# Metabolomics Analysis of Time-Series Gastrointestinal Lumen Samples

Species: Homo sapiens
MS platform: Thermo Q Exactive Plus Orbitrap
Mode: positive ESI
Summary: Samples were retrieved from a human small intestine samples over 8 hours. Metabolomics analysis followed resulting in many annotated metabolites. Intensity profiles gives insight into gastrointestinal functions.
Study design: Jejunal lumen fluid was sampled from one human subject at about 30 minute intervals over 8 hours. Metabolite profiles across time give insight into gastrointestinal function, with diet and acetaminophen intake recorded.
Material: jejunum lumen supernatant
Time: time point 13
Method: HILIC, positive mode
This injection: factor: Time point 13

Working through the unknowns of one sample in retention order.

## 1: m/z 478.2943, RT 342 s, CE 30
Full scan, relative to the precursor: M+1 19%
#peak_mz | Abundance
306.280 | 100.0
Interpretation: Ion formula probably C23H45NO7P+. Class: Glycerophospholipids.
Chance of each structure for C23H44NO7P [M+H]+: GP-NAE 18:2, CCCCCC=CCC=CCCCCCCCC(=O)NCCOP(=O)(O)OCC(O)CO (0.22); something else (0.78)
Annotated peaks: 306.280: C20H36NO+

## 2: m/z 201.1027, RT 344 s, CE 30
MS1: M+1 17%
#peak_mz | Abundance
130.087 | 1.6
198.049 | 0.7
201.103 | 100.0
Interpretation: The ion is C12H13N2O+. This ion alone may not settle the call.

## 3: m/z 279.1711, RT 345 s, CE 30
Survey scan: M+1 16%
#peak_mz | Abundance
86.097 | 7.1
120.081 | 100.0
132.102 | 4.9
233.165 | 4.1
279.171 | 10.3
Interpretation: Tentatively H-Phe-Leu-OH, CC(C)CC(NC(=O)C(N)Cc1ccccc1)C(=O)O or a related isomer (C15H22N2O3, [M+H]+). Class: Carboxylic acids and derivatives.
Annotated peaks: 86.097: C5H12N+; 120.081: C8H10N+; 132.102: C6H14NO2+; 233.165: C14H21N2O+ loss of CH2O2; 279.171: C15H23N2O3+ (precursor)

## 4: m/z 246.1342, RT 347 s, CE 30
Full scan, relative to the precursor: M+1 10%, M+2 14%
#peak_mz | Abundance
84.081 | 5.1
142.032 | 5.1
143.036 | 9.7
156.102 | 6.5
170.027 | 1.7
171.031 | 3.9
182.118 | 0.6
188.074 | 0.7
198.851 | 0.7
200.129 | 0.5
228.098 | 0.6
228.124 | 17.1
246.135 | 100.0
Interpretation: Ion formula probably C11H20NO5+.
Annotated peaks: 84.081: C5H10N+; 156.102: C8H14NO2+ loss of C3H6O3; 228.124: C11H18NO4+ loss of H2O; 246.135: C11H20NO5+ (precursor)

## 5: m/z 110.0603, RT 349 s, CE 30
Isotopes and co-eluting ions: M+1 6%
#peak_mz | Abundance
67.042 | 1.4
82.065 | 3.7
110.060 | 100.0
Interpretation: Ion C6H8NO+, likely [M+H]+ of C6H7NO; structure open.
Chance of each structure for C6H7NO [M+H]+: Cn1cccc1C=O (0.18); 3-Hydroxy-2-methylpyridine, Cc1ncccc1O (0.07); 6-Methyl-3-hydroxypyridine, Cc1ccc(O)cn1 (0.05); something else (0.70)
Annotated peaks: 82.065: C5H8N+ loss of CO; 110.060: C6H8NO+ (precursor)

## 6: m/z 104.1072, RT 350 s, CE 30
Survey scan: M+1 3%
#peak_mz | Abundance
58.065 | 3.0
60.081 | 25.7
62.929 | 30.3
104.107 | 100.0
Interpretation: C5H14NO, seen as [M]+; assigned to Choline, C[N+](C)(C)CCO.

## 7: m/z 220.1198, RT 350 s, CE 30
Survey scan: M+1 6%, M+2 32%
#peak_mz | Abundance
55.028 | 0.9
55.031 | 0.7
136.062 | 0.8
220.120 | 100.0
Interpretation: The ion is C10H14N5O+. This scan alone may not settle the call.

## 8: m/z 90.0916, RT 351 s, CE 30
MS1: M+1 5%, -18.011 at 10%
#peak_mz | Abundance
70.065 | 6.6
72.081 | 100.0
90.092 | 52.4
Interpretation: Likely Dimethylethanolamine, CN(C)CCO (C4H11NO, [M+H]+). Class: Organonitrogen compounds.
Chance of each structure for C4H11NO [M+H]+: Dimethylethanolamine, CN(C)CCO (0.77); something else (0.23)
Annotated peaks: 72.081: C4H10N+ loss of H2O; 90.092: C4H12NO+ (precursor)

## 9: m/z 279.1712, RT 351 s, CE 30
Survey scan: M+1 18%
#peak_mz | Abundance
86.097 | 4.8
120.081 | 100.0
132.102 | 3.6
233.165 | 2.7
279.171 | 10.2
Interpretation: Tentatively H-Phe-Leu-OH, CC(C)CC(NC(=O)C(N)Cc1ccccc1)C(=O)O or a related isomer (C15H22N2O3, [M+H]+).
Annotated peaks: 86.097: C5H12N+; 120.081: C8H10N+; 279.171: C15H23N2O3+ (precursor)

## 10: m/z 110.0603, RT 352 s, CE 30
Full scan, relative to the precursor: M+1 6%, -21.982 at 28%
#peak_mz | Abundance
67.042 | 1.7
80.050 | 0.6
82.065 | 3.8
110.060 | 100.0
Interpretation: Ion C6H8NO+, likely [M+H]+ of C6H7NO; structure open.
Chance of each structure for C6H7NO [M+H]+: Cn1cccc1C=O (0.43); 3-Hydroxy-2-methylpyridine, Cc1ncccc1O (0.10); 6-Methyl-3-hydroxypyridine, Cc1ccc(O)cn1 (0.03); something else (0.44)
Annotated peaks: 80.050: C5H6N+ loss of CH2O; 82.065: C5H8N+ loss of CO; 110.060: C6H8NO+ (precursor)

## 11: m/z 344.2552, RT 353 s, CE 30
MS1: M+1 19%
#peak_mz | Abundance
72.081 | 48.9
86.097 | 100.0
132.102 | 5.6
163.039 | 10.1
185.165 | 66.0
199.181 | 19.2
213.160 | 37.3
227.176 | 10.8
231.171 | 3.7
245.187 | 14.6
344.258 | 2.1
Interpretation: Tentatively Val-Leu-Ile, CCC(C)C(NC(=O)C(CC(C)C)NC(=O)C(N)C(C)C)C(=O)O or a related isomer (C17H33N3O4, [M+H]+). Class: Polypeptides.
Annotated peaks: 72.081: C4H10N+; 86.097: C5H12N+; 132.102: C6H14NO2+; 163.039: C9H7O3+; 185.165: C10H21N2O+; 199.181: C11H23N2O+; 213.160: C11H21N2O2+; 227.176: C12H23N2O2+; 245.187: C12H25N2O3+ loss of C5H9NO; 344.258: C17H34N3O4+ (precursor)

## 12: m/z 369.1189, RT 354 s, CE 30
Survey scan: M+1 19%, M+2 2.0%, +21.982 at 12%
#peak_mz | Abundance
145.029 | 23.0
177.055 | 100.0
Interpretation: [M+H]+ of C17H20O9; probably 3-O-Feruloylquinic acid, COc1cc(C=CC(=O)OC2CC(O)(C(=O)O)CC(O)C2O)ccc1O or a near isomer.
Chance of each structure for C17H20O9 [M+H]+: 3-O-Feruloylquinic acid, COc1cc(C=CC(=O)OC2CC(O)(C(=O)O)CC(O)C2O)ccc1O (0.32); Methyl chlorogenate, COC(=O)C1(O)CC(O)C(O)C(OC(=O)C=Cc2ccc(O)c(O)c2)C1 (0.27); 4-Feruloylquinic acid, COc1cc(C=CC(=O)OC2C(O)CC(O)(C(=O)O)CC2O)ccc1O (0.17); COC(=O)C1OCC(OC(=O)C=Cc2ccc(O)c(OC)c2)C(O)C1O (0.03); something else (0.21)
Annotated peaks: 145.029: C9H5O2+; 177.055: C10H9O3+

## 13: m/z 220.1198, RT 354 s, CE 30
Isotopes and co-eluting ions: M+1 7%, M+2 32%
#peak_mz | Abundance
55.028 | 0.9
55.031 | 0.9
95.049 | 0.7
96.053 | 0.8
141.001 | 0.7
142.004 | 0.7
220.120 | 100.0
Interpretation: The ion is C10H14N5O+. This scan alone may not settle the call.

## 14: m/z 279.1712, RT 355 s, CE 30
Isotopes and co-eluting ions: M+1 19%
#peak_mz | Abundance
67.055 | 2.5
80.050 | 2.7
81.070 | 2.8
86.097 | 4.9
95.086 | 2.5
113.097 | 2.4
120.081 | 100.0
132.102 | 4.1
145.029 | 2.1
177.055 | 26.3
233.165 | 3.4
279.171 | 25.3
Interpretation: Tentatively H-Phe-Leu-OH, CC(C)CC(NC(=O)C(N)Cc1ccccc1)C(=O)O or a related isomer (C15H22N2O3, [M+H]+). Class: Carboxylic acids and derivatives.
Annotated peaks: 86.097: C5H12N+; 120.081: C8H10N+; 132.102: C6H14NO2+; 177.055: C10H9O3+; 279.171: C15H23N2O3+ (precursor)

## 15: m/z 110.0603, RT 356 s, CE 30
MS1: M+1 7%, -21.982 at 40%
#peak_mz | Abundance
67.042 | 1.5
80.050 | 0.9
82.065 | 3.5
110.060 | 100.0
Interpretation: Ion C6H8NO+, likely [M+H]+ of C6H7NO; structure open.
Chance of each structure for C6H7NO [M+H]+: Cn1cccc1C=O (0.43); 3-Hydroxy-2-methylpyridine, Cc1ncccc1O (0.10); 6-Methyl-3-hydroxypyridine, Cc1ccc(O)cn1 (0.03); something else (0.44)
Annotated peaks: 80.050: C5H6N+ loss of CH2O; 82.065: C5H8N+ loss of CO; 110.060: C6H8NO+ (precursor)

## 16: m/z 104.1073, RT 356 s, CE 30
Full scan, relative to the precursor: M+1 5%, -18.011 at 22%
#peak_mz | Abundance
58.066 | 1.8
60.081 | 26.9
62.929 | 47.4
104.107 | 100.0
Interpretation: C5H14NO, seen as [M]+; assigned to Choline, C[N+](C)(C)CCO.

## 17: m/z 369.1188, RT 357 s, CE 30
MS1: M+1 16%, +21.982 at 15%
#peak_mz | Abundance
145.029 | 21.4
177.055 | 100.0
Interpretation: [M+H]+ of C17H20O9; probably 3-O-Feruloylquinic acid, COc1cc(C=CC(=O)OC2CC(O)(C(=O)O)CC(O)C2O)ccc1O or a near isomer.
Chance of each structure for C17H20O9 [M+H]+: 3-O-Feruloylquinic acid, COc1cc(C=CC(=O)OC2CC(O)(C(=O)O)CC(O)C2O)ccc1O (0.32); Methyl chlorogenate, COC(=O)C1(O)CC(O)C(O)C(OC(=O)C=Cc2ccc(O)c(O)c2)C1 (0.27); 4-Feruloylquinic acid, COc1cc(C=CC(=O)OC2C(O)CC(O)(C(=O)O)CC2O)ccc1O (0.17); COC(=O)C1OCC(OC(=O)C=Cc2ccc(O)c(OC)c2)C(O)C1O (0.03); something else (0.21)
Annotated peaks: 145.029: C9H5O2+; 177.055: C10H9O3+

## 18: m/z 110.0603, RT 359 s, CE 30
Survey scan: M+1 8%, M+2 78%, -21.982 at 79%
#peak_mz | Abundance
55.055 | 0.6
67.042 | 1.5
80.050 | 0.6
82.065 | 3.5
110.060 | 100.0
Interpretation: Ion C6H8NO+, likely [M+H]+ of C6H7NO; structure open.
Chance of each structure for C6H7NO [M+H]+: Cn1cccc1C=O (0.46); 6-Methyl-3-hydroxypyridine, Cc1ccc(O)cn1 (0.06); 3-Hydroxy-2-methylpyridine, Cc1ncccc1O (0.03); something else (0.45)
Annotated peaks: 55.055: C4H7+ loss of C2HNO; 80.050: C5H6N+ loss of CH2O; 82.065: C5H8N+ loss of CO; 110.060: C6H8NO+ (precursor)

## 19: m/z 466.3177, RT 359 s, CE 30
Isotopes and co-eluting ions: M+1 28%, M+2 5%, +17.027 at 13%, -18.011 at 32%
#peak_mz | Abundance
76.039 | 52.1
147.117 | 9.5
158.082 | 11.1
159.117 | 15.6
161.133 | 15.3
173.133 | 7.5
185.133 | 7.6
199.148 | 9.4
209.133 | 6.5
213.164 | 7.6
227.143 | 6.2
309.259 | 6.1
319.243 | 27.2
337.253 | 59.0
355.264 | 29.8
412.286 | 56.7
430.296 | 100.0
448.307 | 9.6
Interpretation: Tentatively glycohyocholic acid, CC(CCC(=O)NCC(=O)O)C1CCC2C3C(O)C(O)C4CC(O)CCC4(C)C3CCC12C (C26H43NO6, [M+H]+). Class: Steroids and steroid derivatives.
Chance of each structure for C26H43NO6 [M+H]+: glycohyocholic acid, CC(CCC(=O)NCC(=O)O)C1CCC2C3C(O)C(O)C4CC(O)CCC4(C)C3CCC12C (0.69); something else (0.31)
Annotated peaks: 76.039: C2H6NO2+; 147.117: C11H15+; 158.082: C7H12NO3+; 159.117: C12H15+; 161.133: C12H17+; 173.133: C13H17+; 185.133: C14H17+; 199.148: C15H19+; 209.133: C16H17+; 213.164: C16H21+; 227.143: C16H19O+; 309.259: C23H33+; 319.243: C24H31+; 337.253: C24H33O+; 355.264: C24H35O2+; 412.286: C26H38NO3+ loss of 3 H2O; 430.296: C26H40NO4+ loss of 2 H2O; 448.307: C26H42NO5+ loss of H2O

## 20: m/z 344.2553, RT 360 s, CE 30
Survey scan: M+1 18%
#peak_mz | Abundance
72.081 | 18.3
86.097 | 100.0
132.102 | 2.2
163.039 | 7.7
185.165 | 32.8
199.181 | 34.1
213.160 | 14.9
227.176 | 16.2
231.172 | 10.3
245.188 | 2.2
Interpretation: Tentatively Val-Leu-Ile, CCC(C)C(NC(=O)C(CC(C)C)NC(=O)C(N)C(C)C)C(=O)O or a related isomer (C17H33N3O4, [M+H]+). Class: Polypeptides.
Annotated peaks: 72.081: C4H10N+; 86.097: C5H12N+; 163.039: C9H7O3+; 185.165: C10H21N2O+; 199.181: C11H23N2O+; 213.160: C11H21N2O2+; 227.176: C12H23N2O2+; 231.172: C11H23N2O3+

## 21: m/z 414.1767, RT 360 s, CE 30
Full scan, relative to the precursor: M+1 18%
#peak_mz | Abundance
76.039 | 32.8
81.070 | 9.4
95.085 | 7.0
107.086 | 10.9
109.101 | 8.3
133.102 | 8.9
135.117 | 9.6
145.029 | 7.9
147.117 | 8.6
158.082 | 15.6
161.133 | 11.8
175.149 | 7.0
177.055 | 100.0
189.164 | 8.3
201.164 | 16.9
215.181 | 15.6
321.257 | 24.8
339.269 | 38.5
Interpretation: Ion formula probably C19H28NO9+. This scan alone may not settle the call.
Annotated peaks: 81.070: C6H9+; 95.085: C7H11+; 107.086: C8H11+; 109.101: C8H13+; 133.102: C10H13+; 135.117: C10H15+; 145.029: C9H5O2+; 147.117: C11H15+; 158.082: C7H12NO3+; 161.133: C12H17+; 175.149: C13H19+; 177.055: C10H9O3+; 189.164: C14H21+; 201.164: C15H21+; 215.181: C16H23+

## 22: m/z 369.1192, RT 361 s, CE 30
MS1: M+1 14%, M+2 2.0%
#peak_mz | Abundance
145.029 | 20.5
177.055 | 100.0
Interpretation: [M+H]+ of C17H20O9; probably 3-O-Feruloylquinic acid, COc1cc(C=CC(=O)OC2CC(O)(C(=O)O)CC(O)C2O)ccc1O or a near isomer.
Chance of each structure for C17H20O9 [M+H]+: 3-O-Feruloylquinic acid, COc1cc(C=CC(=O)OC2CC(O)(C(=O)O)CC(O)C2O)ccc1O (0.21); something else (0.79)
Annotated peaks: 145.029: C9H5O2+; 177.055: C10H9O3+

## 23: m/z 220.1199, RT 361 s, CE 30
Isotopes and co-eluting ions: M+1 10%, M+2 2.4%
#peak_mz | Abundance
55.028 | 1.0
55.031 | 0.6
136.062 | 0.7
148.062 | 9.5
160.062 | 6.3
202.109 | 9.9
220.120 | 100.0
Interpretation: Likely Zeatin, CC(=CCNc1nc[nH]c2ncnc1-2)CO (C10H13N5O, [M+H]+). Class: Imidazopyrimidines.
Chance of each structure for C10H13N5O [M+H]+: Zeatin, CC(=CCNc1nc[nH]c2ncnc1-2)CO (0.87); something else (0.13)
Annotated peaks: 136.062: C5H6N5+ protonated adenine; 148.062: C6H6N5+ (*CNc1nc[nH]c2ncnc1-2); 160.062: C7H6N5+ loss of C3H8O; 202.109: C10H12N5+ loss of H2O; 220.120: C10H14N5O+ (precursor)

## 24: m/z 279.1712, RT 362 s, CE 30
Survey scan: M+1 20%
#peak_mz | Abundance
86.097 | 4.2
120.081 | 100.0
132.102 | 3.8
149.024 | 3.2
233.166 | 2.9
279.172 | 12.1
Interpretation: Tentatively H-Phe-Leu-OH, CC(C)CC(NC(=O)C(N)Cc1ccccc1)C(=O)O or a related isomer (C15H22N2O3, [M+H]+). Class: Carboxylic acids and derivatives.
Annotated peaks: 86.097: C5H12N+; 120.081: C8H10N+; 279.172: C15H23N2O3+ (precursor)

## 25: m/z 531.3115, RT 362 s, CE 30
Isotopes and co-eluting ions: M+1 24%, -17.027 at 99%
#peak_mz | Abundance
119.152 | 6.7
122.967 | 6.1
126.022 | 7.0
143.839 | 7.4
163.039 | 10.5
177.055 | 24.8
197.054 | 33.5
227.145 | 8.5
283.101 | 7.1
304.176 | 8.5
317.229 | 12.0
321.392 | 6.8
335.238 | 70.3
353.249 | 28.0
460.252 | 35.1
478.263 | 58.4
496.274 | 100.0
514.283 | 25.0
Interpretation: Ion formula probably C26H47N2O7S+. This ion alone may not settle the call.
Annotated peaks: 126.022: C2H8NO3S+; 163.039: C9H7O3+; 177.055: C10H9O3+; 283.101: C14H19O4S+; 304.176: C14H26NO6+; 335.238: C24H31O+; 353.249: C24H33O2+; 460.252: C26H38NO4S+ loss of H9NO3; 478.263: C26H40NO5S+ loss of 2 H2O + NH3; 496.274: C26H42NO6S+ loss of H2O + NH3; 514.283: C26H44NO7S+ loss of NH3
